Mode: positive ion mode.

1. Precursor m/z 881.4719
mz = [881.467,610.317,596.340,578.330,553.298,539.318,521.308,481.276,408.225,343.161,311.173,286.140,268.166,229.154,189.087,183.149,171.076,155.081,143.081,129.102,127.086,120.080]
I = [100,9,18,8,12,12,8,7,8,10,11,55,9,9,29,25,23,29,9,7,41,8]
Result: Low-mass fragments fit 171.076 C7H11N2O3+, 143.081 C6H11N2O2+, 120.080 C8H10N+. RT = 221 s

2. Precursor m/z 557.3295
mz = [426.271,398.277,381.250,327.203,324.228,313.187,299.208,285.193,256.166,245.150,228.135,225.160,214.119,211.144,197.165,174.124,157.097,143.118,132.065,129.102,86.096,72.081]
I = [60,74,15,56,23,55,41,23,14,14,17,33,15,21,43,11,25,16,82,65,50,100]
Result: Ion C25H45N6O8+, likely [M+H]+ of C25H44N6O8; structure open. RT = 221 s.
Fragment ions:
- 72.081: C4H10N+
- 86.096: C5H12N+
- 129.102: C6H13N2O+
- 132.065: C5H10NO3+
- 143.118: C7H15N2O+
- 157.097: C7H13N2O2+
- 174.124: C7H16N3O2+
- 197.165: C11H21N2O+
- 211.144: C11H19N2O2+
- 214.119: C9H16N3O3+
- 225.160: C12H21N2O2+
- 228.135: C10H18N3O3+
- 245.150: C11H21N2O4+
- 256.166: C12H22N3O3+
- 285.193: C13H25N4O3+
- 299.208: C14H27N4O3+
- 324.228: C17H30N3O3+
- 426.271: C20H36N5O5+

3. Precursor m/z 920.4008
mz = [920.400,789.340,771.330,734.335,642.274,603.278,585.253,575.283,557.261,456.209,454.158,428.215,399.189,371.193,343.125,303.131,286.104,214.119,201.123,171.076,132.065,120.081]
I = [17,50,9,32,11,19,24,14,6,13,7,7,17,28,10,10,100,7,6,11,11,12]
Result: Low-mass fragments fit 171.076 C7H11N2O3+, 132.065 C5H10NO3+, 120.081 C8H10N+. RT = 222 s

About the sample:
Organism: Burkholderia
Acquired on: Orbitrap ID-X
Run details: extract: XAD resin; method: Orbitrap ID-X LC-MS/MS; medium: 2S4G
Title: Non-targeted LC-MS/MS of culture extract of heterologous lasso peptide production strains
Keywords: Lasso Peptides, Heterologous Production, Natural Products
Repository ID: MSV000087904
